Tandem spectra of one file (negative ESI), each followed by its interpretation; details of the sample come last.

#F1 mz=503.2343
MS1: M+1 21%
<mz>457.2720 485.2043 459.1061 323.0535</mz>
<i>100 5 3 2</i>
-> Tentative composition C20H39O14-. Some main peaks are unassigned, so the spectrum may be mixed. It comes off at 36.5 min. Collision energy 35.

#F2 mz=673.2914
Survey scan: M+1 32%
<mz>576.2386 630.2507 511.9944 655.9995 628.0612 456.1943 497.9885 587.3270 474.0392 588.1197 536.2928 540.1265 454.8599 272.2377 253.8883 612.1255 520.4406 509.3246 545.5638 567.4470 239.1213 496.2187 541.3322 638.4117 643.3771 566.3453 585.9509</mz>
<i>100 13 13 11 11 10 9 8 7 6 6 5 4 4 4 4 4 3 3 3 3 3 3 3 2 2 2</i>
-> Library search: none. Formula candidates: C39H43F2N2O4S-, score 0.26. It comes off at 36.6 min. Collision energy 35.

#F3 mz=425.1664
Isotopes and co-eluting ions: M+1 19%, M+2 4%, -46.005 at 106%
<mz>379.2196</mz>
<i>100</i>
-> The ion is C17H29O12-. A better scan would help confirm this. Some main peaks are unassigned, so the spectrum may be mixed. It comes off at 36.7 min. Collision energy 35.

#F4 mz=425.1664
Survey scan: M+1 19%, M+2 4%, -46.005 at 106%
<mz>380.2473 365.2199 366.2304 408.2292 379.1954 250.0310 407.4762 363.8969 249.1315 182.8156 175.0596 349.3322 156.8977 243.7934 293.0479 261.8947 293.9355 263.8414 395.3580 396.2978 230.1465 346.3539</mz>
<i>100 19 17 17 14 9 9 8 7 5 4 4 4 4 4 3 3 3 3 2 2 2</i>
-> The ion is C17H29O12-. A better scan would help confirm this. Some main peaks are unassigned, so the spectrum may be mixed. It comes off at 36.7 min. Collision energy 35.

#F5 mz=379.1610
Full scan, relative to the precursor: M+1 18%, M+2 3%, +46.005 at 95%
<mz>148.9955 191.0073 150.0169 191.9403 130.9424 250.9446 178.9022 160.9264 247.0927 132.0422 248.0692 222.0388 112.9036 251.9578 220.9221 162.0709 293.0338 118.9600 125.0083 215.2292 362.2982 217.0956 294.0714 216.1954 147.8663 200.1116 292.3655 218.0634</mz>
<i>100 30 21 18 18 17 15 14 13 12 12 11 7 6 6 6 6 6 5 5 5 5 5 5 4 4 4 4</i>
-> Tentative composition C16H27O10-. This ion alone may not settle the call. Some main peaks are unassigned, so the spectrum may be mixed. It comes off at 36.7 min. Collision energy 35.

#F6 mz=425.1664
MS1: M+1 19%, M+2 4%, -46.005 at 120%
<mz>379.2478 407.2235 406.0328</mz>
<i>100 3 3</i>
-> The ion is C17H29O12-. A better scan would help confirm this. Some main peaks are unassigned, so the spectrum may be mixed. It comes off at 36.7 min. Collision energy 35.

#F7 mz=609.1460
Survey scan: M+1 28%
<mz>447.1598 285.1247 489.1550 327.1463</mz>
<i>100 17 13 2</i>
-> Tentative composition C27H29O16-. A better scan would help confirm this. Some main peaks are unassigned, so the spectrum may be mixed. It comes off at 36.7 min. Collision energy 35.

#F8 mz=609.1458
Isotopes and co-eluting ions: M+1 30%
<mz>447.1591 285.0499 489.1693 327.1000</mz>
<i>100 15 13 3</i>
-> The ion is C27H29O16-. A better scan would help confirm this. Some main peaks are unassigned, so the spectrum may be mixed. It comes off at 36.8 min. Collision energy 35.

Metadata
Listed for the study as a whole: Petroselinum crispum, blank sample
Instrument: LTQ-FT (Thermo Fisher Scientific)
Sample: tissue: shoot; treatment: greenhouse grown; organism: Petroselinum crispum; cultivar: Paramount
Project: LC-MS analysis of parsley
Accession: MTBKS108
